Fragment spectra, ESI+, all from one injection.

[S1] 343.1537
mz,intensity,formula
163.075,100,C10H11O2+
164.079,10,
105.032,10,
Interpretation: Tentatively Di(propylene glycol) dibenzoate, CC(COCC(C)OC(=O)c1ccccc1)OC(=O)c1ccccc1 (C20H22O5, [M+H]+). Likely class: Benzene and substituted derivatives. RT = 360 s.
Candidates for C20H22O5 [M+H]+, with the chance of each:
- Di(propylene glycol) dibenzoate, CC(COCC(C)OC(=O)c1ccccc1)OC(=O)c1ccccc1 61%
- 2-(2-benzoyloxypropoxy)propyl benzoate, CC(COC(=O)c1ccccc1)OCC(C)OC(=O)c1ccccc1 11%
- 3-(3-benzoyloxypropoxy)propyl benzoate, O=C(OCCCOCCCOC(=O)c1ccccc1)c1ccccc1 10%
- 2-(1-benzoyloxypropan-2-yloxy)propyl benzoate, CC(COC(=O)c1ccccc1)OC(C)COC(=O)c1ccccc1 9%
- none of these 9%

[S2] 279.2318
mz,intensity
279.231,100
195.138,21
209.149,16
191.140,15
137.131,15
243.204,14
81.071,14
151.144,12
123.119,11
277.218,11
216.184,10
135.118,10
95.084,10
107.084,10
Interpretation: Composition C18H31O2+; not identified further. RT = 360 s

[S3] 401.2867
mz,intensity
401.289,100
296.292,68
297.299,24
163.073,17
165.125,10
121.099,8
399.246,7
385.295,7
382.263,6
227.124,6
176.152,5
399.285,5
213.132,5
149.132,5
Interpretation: Ion formula probably C20H42NaO6+. Another ion of the same compound would help confirm this. RT = 360 s

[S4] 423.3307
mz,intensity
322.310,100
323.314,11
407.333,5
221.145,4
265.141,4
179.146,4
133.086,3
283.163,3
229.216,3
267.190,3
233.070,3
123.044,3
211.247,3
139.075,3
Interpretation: Ion formula probably C22H47O7+. A better scan would help confirm this. RT = 361 s

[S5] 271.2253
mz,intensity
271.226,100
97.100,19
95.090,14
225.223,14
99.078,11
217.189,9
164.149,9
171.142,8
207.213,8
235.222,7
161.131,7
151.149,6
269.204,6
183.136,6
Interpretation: Ion formula probably C16H31O3+. RT = 361 s

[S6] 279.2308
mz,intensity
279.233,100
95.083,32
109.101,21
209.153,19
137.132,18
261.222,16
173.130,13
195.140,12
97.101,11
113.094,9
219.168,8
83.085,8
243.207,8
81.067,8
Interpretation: Composition C18H31O2+; not identified further. RT = 361 s

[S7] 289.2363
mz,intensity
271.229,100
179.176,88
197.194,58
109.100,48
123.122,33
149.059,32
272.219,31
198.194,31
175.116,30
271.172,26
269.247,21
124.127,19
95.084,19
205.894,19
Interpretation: Composition C16H33O4+; not identified further. Some main peaks are unassigned, so the spectrum may be mixed. RT = 362 s

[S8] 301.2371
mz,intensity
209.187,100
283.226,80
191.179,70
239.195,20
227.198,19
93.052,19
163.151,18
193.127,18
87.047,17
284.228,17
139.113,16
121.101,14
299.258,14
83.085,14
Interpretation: Composition C17H33O4+; not identified further. Some main peaks are unassigned, so the spectrum may be mixed. RT = 363 s

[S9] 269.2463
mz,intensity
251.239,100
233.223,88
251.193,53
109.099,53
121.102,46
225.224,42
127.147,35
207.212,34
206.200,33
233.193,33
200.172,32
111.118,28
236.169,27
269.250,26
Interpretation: Composition C17H33O2+; not identified further. Some main peaks are unassigned, so the spectrum may be mixed. RT = 363 s

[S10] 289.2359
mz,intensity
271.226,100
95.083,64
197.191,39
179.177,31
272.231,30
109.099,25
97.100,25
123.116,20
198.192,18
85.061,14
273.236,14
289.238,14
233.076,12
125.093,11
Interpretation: Composition C16H33O4+; not identified further. A better scan would help confirm this. RT = 363 s

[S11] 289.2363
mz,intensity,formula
271.227,100,C16H31O3+ (loss of H2O)
197.188,26,C13H25O+ (loss of C3H8O3)
179.176,21,
109.100,14,C8H13+
123.119,13,
97.100,12,C7H13+
95.083,12,
215.199,11,C13H27O2+ (loss of C3H6O2)
272.228,7,
255.235,6,
124.116,5,
198.196,5,
145.100,4,C11H13+
233.206,4,
Interpretation: A weak lead: MG 13:0, C16H32O4, [M+H]+. RT = 364 s

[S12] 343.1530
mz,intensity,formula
163.074,100,C10H11O2+
105.032,17,
164.077,13,
Interpretation: [M+H]+ of C20H22O5; probably Di(propylene glycol) dibenzoate, CC(COCC(C)OC(=O)c1ccccc1)OC(=O)c1ccccc1 or a near isomer. A better scan would help confirm this. RT = 365 s.
Candidates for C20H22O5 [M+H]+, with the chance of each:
- Di(propylene glycol) dibenzoate, CC(COCC(C)OC(=O)c1ccccc1)OC(=O)c1ccccc1 47%
- 2-(2-benzoyloxypropoxy)propyl benzoate, CC(COC(=O)c1ccccc1)OCC(C)OC(=O)c1ccccc1 7%
- 3-(3-benzoyloxypropoxy)propyl benzoate, O=C(OCCCOCCCOC(=O)c1ccccc1)c1ccccc1 5%
- none of these 41%

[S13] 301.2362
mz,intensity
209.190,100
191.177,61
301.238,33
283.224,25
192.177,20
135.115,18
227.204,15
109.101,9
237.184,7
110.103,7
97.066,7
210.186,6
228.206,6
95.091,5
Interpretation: Composition C17H33O4+; not identified further. A better scan would help confirm this. RT = 367 s

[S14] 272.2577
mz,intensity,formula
272.257,100,precursor
240.231,84,C15H30NO+ (loss of CH4O)
241.234,19,
255.233,15,C16H31O2+ (loss of NH3)
253.214,12,
237.218,8,
207.206,6,
235.208,6,
93.065,5,
175.146,4,
217.191,4,
218.200,3,
98.068,3,
135.115,3,
Interpretation: Likely formula C16H33NO2 ([M+H]+, ion C16H34NO2+). RT = 367 s.
Candidates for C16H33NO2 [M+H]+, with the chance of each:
- N-(3-methoxypropyl)dodecanamide, CCCCCCCCCCCC(=O)NCCCOC 20%
- methyl 15-aminopentadecanoate, COC(=O)CCCCCCCCCCCCCCN 5%
- none of these 75%

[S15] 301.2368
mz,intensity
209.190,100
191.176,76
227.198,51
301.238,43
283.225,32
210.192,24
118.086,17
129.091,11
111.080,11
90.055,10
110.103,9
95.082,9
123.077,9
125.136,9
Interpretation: A weak lead: MG 14:1, C17H32O4, [M+H]+. RT = 369 s

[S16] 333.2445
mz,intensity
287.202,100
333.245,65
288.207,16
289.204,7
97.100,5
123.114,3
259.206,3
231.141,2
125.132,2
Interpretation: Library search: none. Formula candidates: C21H33O3+ 0.30; C18H37O3S+ 0.19. Losses from the precursor: C2H6O to 287.202. RT = 369 s

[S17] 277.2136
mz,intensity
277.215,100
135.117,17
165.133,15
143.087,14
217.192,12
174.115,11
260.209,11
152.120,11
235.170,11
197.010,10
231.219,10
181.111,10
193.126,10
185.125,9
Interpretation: Composition C18H29O2+; not identified further. A better scan would help confirm this. RT = 370 s

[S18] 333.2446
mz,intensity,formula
287.203,100,C16H31O2S+ (loss of C2H6O)
333.245,55,precursor
288.206,20,
289.202,5,
205.198,2,
Interpretation: Likely formula C18H36O3S ([M+H]+, ion C18H37O3S+). RT = 371 s

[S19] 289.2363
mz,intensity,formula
271.225,100,C16H31O3+ (loss of H2O)
197.190,89,C13H25O+ (loss of C3H8O3)
272.236,36,
95.084,23,
97.100,16,C7H13+
98.105,15,
215.200,13,C13H27O2+ (loss of C3H6O2)
287.206,12,
85.058,9,
229.197,9,
235.213,8,
211.129,8,
233.144,8,
180.093,7,
Interpretation: Likely formula C16H32O4 ([M+H]+, ion C16H33O4+). Likely class: Glycerolipids. A better scan would help confirm this. RT = 371 s

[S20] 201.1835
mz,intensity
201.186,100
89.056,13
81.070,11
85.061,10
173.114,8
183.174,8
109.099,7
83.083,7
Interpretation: Ion formula probably C12H25O2+. RT = 371 s

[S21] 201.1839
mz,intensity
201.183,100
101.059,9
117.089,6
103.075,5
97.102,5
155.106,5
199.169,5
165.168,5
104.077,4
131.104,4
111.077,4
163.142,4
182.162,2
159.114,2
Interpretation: Likely formula C12H24O2 ([M+H]+, ion C12H25O2+). RT = 372 s

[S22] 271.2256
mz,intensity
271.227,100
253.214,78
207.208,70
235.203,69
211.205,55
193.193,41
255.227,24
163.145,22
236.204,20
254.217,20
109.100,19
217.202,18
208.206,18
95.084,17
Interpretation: Composition C16H31O3+; not identified further. RT = 372 s

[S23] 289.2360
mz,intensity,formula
271.226,100,C16H31O3+ (loss of H2O)
197.188,69,C13H25O+ (loss of C3H8O3)
272.231,55,
198.186,20,
111.119,18,
95.084,17,C7H11+
144.107,14,
203.140,13,
171.016,13,
231.153,13,
242.196,12,
287.212,12,
137.127,10,
137.096,9,C9H13O+
Interpretation: A weak lead: MG 13:0, C16H32O4, [M+H]+. RT = 373 s

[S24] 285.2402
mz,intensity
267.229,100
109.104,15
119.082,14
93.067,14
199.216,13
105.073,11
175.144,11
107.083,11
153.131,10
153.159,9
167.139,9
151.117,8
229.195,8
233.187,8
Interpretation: Composition C17H33O3+; not identified further. A better scan would help confirm this. RT = 373 s

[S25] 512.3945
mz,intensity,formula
512.395,100,precursor
312.290,67,C19H38NO2+
255.230,29,C16H31O2+
313.296,16,
123.115,11,
256.236,10,
133.084,9,
89.057,8,
121.064,7,C8H9O+
247.212,7,
119.087,6,
294.219,6,
177.110,5,
257.186,5,
Interpretation: Ion formula probably C29H54NO6+. RT = 373 s

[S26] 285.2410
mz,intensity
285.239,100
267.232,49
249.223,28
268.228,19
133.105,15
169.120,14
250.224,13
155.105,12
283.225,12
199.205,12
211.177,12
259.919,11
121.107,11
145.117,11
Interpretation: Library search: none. Formula: undetermined. Losses from the precursor: H2O to 267.232. RT = 374 s

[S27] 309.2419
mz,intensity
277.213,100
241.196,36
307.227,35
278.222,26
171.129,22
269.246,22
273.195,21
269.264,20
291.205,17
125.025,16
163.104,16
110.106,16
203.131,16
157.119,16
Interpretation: Composition C19H33O3+; not identified further. Some main peaks are unassigned, so the spectrum may be mixed. RT = 374 s

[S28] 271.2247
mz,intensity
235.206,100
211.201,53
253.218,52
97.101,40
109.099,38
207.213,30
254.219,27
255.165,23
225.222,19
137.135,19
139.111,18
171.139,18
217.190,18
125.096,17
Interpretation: Composition C16H31O3+; not identified further. A better scan would help confirm this. RT = 376 s

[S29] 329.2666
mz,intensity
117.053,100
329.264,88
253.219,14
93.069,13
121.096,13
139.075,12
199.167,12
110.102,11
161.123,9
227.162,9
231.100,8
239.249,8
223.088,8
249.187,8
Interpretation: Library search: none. Formula: undetermined. By mass alone: 121.096 C4H13N2O2+. RT = 376 s

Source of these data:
Organism or sample type: Homo sapiens
Acquired on: maXis
Preparation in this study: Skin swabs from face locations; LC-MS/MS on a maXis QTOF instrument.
Sample metadata: time: day 1, 4 hours after first use; material: facial skin swab; treatment: Colgate facial cleanser
Data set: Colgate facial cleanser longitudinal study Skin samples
Keywords: Facial cleanser, skin, temporal
